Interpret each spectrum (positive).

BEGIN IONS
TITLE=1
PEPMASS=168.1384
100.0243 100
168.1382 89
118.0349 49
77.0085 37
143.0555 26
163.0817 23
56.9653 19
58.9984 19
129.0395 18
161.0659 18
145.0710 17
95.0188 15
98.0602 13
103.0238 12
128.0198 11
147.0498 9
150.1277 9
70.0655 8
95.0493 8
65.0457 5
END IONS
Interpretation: Tentative composition C10H18NO+. Some main peaks are unassigned, so the spectrum may be mixed. It comes off at 1.2 min.

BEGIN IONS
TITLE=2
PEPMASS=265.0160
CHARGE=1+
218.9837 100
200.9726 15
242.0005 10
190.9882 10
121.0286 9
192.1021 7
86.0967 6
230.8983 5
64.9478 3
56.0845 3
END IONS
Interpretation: Likely metal adduct ion. Confidence 0.66. It comes off at 1.3 min.

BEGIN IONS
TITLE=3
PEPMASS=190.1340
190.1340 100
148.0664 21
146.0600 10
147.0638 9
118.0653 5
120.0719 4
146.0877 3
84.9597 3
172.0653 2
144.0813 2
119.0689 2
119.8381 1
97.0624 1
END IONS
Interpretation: Fragments with one fitting formula: 144.0813 C10H10N+, 118.0653 C8H8N+. It comes off at 1.5 min.

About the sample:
Source given for the study: environmental samples
Instrument: Q Exactive
Study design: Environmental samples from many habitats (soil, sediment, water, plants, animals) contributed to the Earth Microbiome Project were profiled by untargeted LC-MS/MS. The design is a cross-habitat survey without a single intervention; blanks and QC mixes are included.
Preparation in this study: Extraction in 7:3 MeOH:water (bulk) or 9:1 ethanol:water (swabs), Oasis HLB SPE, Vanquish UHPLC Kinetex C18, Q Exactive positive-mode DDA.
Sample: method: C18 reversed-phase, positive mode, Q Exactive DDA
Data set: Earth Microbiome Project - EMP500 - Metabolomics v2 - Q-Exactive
Tags: Earth Microbiome Project, Sequencing, Soil, Sediment, Animal, Water
Accession: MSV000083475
